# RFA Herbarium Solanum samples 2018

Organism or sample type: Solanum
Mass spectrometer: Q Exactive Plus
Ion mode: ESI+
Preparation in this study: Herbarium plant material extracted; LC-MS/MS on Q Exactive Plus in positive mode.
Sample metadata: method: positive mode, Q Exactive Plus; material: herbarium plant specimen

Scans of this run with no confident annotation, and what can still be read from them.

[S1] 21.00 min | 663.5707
Abundant (> 50 %): m/z 81.0703 [C6H9+] 95.0858 [C7H11+] 109.1015 [C8H13+] 495.2652
Less abundant (15–50 %): m/z 93.0701 [C7H9+] 107.0857 [C8H11+] 121.1011 [C9H13+] 123.1170 [C9H15+] 133.1010 [C10H13+] 135.1165 [C10H15+] 147.1167 [C11H15+] 149.1324 [C11H17+] 161.1323 [C12H17+] 163.1479 [C12H19+] 175.1477 [C13H19+] 187.1480 [C14H19+] 439.2017 551.3262 607.3882 627.5483 [C45H71O+ (loss of 2 H2O)] 645.5632 663.5652 [precursor]
ID: Best ion formula, uncertain: C45H75O3+.

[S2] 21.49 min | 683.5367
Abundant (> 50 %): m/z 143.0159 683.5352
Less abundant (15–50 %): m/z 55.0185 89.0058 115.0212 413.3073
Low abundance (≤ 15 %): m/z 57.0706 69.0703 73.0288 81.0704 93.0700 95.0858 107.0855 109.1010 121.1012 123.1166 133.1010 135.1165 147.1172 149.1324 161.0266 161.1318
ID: Small ions: 121.1012 C9H13+, 109.1010 C8H13+, 95.0858 C7H11+.

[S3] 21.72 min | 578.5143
Abundant (> 50 %): m/z 60.0450 [C2H6NO+] 560.5019 [C36H66NO3+ (loss of H2O)] 578.5145 [precursor]
Less abundant (15–50 %): m/z 81.0701 [C6H9+] 95.0857 [C7H11+] 262.2524 [C18H32N+] 280.2624 [C18H34NO+] 298.2726 316.2835 [C18H38NO3+]
Low abundance (≤ 15 %): m/z 57.0706 [C4H9+] 67.0549 [C5H7+] 69.0703 [C5H9+] 83.0858 [C6H11+] 97.1014 [C7H13+] 109.1013 [C8H13+] 121.1015 [C9H13+] 123.1170 [C9H15+] 130.9236 133.1013 [C10H13+] 147.1168 [C11H15+] 542.4889 560.4209
ID: Ion C36H68NO4+, likely [M+H]+ of C36H67NO4; structure open.
